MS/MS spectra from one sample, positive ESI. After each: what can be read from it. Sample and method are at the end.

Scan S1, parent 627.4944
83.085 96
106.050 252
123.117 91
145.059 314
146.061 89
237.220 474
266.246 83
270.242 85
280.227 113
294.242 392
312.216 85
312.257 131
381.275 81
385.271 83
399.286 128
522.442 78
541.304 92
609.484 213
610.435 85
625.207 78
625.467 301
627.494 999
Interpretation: Ion formula probably C35H67N2O7+. Estimated probability 0.61. tR 12.3 min.
Chance of each structure for C35H66N2O7 [M+H]+: NAGlySer 14:0/16:0, CCCCCCCCCCCCCC(=O)OC(CCCCCCCC)CCCCCCC(=O)NCC(=O)NC(CO)C(=O)O, p=24%; CCCCCCCCCCCCCCC(=O)OC(CCCCCCC)CCCCCCC(=O)NCC(=O)NC(CO)C(=O)O, p=6%; other, p=70%
Fragment ions: 83.085 C6H11+; 106.050 C3H8NO3+; 123.117 C9H15+; 145.059 C5H9N2O3+; 237.220 C16H29O+; 266.246 C17H32NO+; 270.242 C16H32NO2+; 280.227 C17H30NO2+; 294.242 C18H32NO2+; 312.216 C17H30NO4+; 312.257 C21H32N2+•; 381.275 C21H37N2O4+; 399.286 C21H39N2O5+; 609.484 C35H65N2O6+ (loss of H2O); 627.494 C35H67N2O7+ (precursor)

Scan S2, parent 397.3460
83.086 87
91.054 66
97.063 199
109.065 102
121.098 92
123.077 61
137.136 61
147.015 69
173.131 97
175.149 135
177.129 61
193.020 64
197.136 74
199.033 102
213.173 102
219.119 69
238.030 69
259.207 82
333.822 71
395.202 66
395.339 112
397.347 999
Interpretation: Ion formula probably C28H45O+. tR 12.4 min.

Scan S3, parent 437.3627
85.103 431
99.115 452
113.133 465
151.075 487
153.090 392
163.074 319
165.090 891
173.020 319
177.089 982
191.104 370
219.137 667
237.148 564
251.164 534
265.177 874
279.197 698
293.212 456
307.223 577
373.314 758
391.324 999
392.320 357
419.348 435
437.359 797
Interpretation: Ion formula probably C27H49O4+. Estimated probability 0.63. tR 12.5 min.
Fragment ions: 113.133 C8H17+; 151.075 C9H11O2+; 153.090 C9H13O2+; 163.074 C10H11O2+; 165.090 C10H13O2+; 177.089 C11H13O2+; 219.137 C14H19O2+; 237.148 C14H21O3+; 251.164 C15H23O3+ (loss of C12H26O); 265.177 C16H25O3+ (loss of C11H24O); 293.212 C18H29O3+ (loss of C9H20O); 307.223 C19H31O3+ (loss of C8H18O); 419.348 C27H47O3+ (loss of H2O); 437.359 C27H49O4+ (precursor)

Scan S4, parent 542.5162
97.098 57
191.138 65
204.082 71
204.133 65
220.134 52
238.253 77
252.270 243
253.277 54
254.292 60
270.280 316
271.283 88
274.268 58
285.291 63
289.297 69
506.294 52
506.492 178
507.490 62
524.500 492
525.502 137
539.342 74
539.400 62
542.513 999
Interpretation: Ion C33H68NO4+, likely [M+H]+ of C33H67NO4; structure open. Estimated probability 0.83. tR 12.5 min.
Fragment ions: 238.253 C16H32N+; 252.270 C17H34N+; 270.280 C17H36NO+; 506.492 C33H64NO2+ (loss of 2 H2O); 524.500 C33H66NO3+ (loss of H2O); 542.513 C33H68NO4+ (precursor)

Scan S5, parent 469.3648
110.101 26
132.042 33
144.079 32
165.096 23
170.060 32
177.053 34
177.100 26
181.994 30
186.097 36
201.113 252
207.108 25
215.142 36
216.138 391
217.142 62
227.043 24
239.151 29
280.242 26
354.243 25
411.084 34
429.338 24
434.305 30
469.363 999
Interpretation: Formula candidates: C26H49N2O5+ (score 0.37, explains 68%). tR 12.6 min.

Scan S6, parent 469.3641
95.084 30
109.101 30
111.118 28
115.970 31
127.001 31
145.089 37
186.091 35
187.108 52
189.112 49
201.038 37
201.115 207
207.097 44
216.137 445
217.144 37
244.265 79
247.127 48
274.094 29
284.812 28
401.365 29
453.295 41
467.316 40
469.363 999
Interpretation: Small ions: 109.101 C8H13+. Formula candidates: C26H49N2O5+ (score 0.35, explains 63%). tR 12.6 min.

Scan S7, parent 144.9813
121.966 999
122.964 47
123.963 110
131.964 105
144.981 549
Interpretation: Reads as inorganic or metal-containing ion. Estimated probability 0.80. tR 12.6 min.

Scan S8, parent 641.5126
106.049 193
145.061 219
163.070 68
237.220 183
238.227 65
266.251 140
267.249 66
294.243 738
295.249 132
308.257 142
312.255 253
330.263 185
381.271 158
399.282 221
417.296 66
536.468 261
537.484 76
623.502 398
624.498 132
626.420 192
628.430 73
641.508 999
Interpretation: Ion C36H69N2O7+, likely [M+H]+ of C36H68N2O7; structure open. Class: Carboxylic acids and derivatives. Estimated probability 0.97. tR 12.6 min.
Chance of each structure for C36H68N2O7 [M+H]+: Topostin D (D640), CCCCCCCCCCCCCC(CC(=O)NCC(=O)NC(CO)C(=O)O)OC(=O)CCCCCCCCCCCC(C)C, p=14%; CC(C)CCCCCCCCCCCC(=O)OC(CCCCCCCCCCC(C)C)CC(=O)NCC(=O)NC(CO)C(=O)O, p=14%; NAGlySer 15:0/16:0, CCCCCCCCCCCCCCC(=O)OC(CCCCCCCC)CCCCCCC(=O)NCC(=O)NC(CO)C(=O)O, p=4%; other, p=68%
Fragment ions: 106.049 C3H8NO3+; 145.061 C5H9N2O3+; 163.070 C5H11N2O4+; 237.220 C16H29O+; 294.243 C18H32NO2+; 308.257 C19H34NO2+; 312.255 C21H32N2+•; 330.263 C18H36NO4+; 399.282 C21H39N2O5+; 417.296 C21H41N2O6+; 536.468 C33H62NO4+ (loss of C3H7NO3); 537.484 C34H65O4+ (loss of C2H4N2O3); 623.502 C36H67N2O6+ (loss of H2O); 641.508 C36H69N2O7+ (precursor)

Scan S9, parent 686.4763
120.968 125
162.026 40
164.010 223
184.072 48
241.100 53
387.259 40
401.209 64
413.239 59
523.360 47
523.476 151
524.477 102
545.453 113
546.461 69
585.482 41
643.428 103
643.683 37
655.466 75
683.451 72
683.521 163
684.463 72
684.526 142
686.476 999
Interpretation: Ion formula probably C35H70NNaO8P+. tR 12.6 min.

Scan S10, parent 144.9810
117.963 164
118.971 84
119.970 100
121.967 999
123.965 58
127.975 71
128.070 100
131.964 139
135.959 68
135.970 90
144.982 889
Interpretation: Ion formula probably C2H7ClO3P+. This scan alone may not settle the call. Some main peaks are unassigned, so the spectrum may be mixed. tR 12.6 min.

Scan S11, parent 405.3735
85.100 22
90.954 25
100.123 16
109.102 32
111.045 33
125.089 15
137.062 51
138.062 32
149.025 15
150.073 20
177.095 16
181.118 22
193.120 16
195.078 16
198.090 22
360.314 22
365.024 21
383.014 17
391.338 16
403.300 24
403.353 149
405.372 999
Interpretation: Ion formula probably C27H49O2+. This scan alone may not settle the call. tR 12.6 min.

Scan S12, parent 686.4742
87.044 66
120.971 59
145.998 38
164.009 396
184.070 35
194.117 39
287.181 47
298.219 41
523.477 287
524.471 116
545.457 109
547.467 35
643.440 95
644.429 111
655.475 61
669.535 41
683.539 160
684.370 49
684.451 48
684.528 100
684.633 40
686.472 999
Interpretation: Ion formula probably C35H70NNaO8P+. tR 12.6 min.

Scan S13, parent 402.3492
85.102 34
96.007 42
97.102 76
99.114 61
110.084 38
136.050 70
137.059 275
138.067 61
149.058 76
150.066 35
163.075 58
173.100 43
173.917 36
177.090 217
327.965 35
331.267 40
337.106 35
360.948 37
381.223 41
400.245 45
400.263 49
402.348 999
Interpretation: Small ions: 97.102 C7H13+. Formula candidates: C25H44N3O+ (score 0.09, explains 44%). tR 12.6 min.

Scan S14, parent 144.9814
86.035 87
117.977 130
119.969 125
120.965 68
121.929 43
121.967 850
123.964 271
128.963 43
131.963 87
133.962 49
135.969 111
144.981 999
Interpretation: Reads as inorganic or metal-containing ion. Estimated probability 0.80. tR 12.6 min.

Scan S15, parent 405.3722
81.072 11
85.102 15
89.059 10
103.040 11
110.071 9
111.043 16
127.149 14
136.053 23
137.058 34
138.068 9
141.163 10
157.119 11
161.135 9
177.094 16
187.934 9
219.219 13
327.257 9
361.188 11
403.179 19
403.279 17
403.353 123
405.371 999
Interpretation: Ion formula probably C27H49O2+. This scan alone may not settle the call. tR 12.7 min.

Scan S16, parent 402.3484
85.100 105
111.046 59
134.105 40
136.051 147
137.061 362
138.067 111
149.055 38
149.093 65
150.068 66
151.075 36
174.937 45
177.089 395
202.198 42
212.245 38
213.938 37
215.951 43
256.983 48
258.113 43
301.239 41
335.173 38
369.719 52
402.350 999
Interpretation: Small ions: 85.100 C6H13+. tR 12.7 min.

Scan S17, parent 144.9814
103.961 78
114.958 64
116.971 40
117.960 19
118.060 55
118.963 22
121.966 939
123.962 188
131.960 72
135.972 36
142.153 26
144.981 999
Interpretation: Reads as inorganic or metal-containing ion. Estimated probability 0.80. tR 12.7 min.

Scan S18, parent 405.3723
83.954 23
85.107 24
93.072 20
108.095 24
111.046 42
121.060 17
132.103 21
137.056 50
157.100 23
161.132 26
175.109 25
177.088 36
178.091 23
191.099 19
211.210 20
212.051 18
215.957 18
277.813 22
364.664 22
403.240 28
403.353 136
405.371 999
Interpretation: Ion formula probably C27H49O2+. This scan alone may not settle the call. tR 12.7 min.

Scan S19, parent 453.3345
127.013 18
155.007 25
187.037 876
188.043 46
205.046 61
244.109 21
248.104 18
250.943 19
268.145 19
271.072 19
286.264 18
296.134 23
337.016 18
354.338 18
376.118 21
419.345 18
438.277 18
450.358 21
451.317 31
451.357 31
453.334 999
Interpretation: Ion formula probably C28H46NaO3+. Estimated probability 0.58. tR 12.7 min.
Chance of each structure for C28H46O3 [M+Na]+: Cc1c(O)cc2c(c1C=O)OC(C)(CCCC(C)CCCC(C)CCCC(C)C)CC2, p=11%; Cc1cc(O)c(C=O)c2c1OC(C)(CCCC(C)CCCC(C)CCCC(C)C)CC2, p=10%; CC(=O)c1c(O)ccc2c1OC(C)(CCCC(C)CCCC(C)CCCC(C)C)CC2, p=6%; CC(=O)c1cc2c(cc1O)OC(C)(CCCC(C)CCCC(C)CCCC(C)C)CC2, p=4%; other, p=69%

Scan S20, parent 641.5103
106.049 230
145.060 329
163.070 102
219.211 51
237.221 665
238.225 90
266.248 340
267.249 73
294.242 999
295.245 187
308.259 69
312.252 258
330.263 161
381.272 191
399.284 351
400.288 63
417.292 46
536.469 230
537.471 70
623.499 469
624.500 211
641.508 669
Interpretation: Ion C36H69N2O7+, likely [M+H]+ of C36H68N2O7; structure open. Class: Carboxylic acids and derivatives. Estimated probability 1.00. tR 12.7 min.
Chance of each structure for C36H68N2O7 [M+H]+: Topostin D (D640), CCCCCCCCCCCCCC(CC(=O)NCC(=O)NC(CO)C(=O)O)OC(=O)CCCCCCCCCCCC(C)C, p=14%; CC(C)CCCCCCCCCCCC(=O)OC(CCCCCCCCCCC(C)C)CC(=O)NCC(=O)NC(CO)C(=O)O, p=14%; NAGlySer 15:0/16:0, CCCCCCCCCCCCCCC(=O)OC(CCCCCCCC)CCCCCCC(=O)NCC(=O)NC(CO)C(=O)O, p=4%; other, p=68%
Fragment ions: 106.049 C3H8NO3+; 145.060 C5H9N2O3+; 163.070 C5H11N2O4+; 219.211 C16H27+; 237.221 C16H29O+; 266.248 C17H32NO+; 294.242 C18H32NO2+; 308.259 C19H34NO2+; 312.252 C18H34NO3+; 330.263 C18H36NO4+; 381.272 C21H37N2O4+; 399.284 C21H39N2O5+; 417.292 C21H41N2O6+; 536.469 C33H62NO4+ (loss of C3H7NO3); 623.499 C36H67N2O6+ (loss of H2O); 641.508 C36H69N2O7+ (precursor)

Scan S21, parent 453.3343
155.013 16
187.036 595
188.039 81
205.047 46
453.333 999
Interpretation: Ion formula probably C28H46NaO3+. Estimated probability 0.58. tR 12.7 min.
Chance of each structure for C28H46O3 [M+Na]+: Cc1c(O)cc2c(c1C=O)OC(C)(CCCC(C)CCCC(C)CCCC(C)C)CC2, p=11%; Cc1cc(O)c(C=O)c2c1OC(C)(CCCC(C)CCCC(C)CCCC(C)C)CC2, p=10%; CC(=O)c1c(O)ccc2c1OC(C)(CCCC(C)CCCC(C)CCCC(C)C)CC2, p=6%; CC(=O)c1cc2c(cc1O)OC(C)(CCCC(C)CCCC(C)CCCC(C)C)CC2, p=4%; other, p=69%
Fragment ions: 187.036 C9H8NaO3+; 453.333 C28H46NaO3+ (precursor)

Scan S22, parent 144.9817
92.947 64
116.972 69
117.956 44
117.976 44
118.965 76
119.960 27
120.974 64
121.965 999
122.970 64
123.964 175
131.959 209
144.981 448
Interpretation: Reads as inorganic or metal-containing ion. Estimated probability 0.80. tR 12.7 min.

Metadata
Organism: Mus musculus
Acquired on: maXis
Preparation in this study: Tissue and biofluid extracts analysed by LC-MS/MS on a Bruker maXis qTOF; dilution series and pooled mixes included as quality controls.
Sample: material: feces
Project: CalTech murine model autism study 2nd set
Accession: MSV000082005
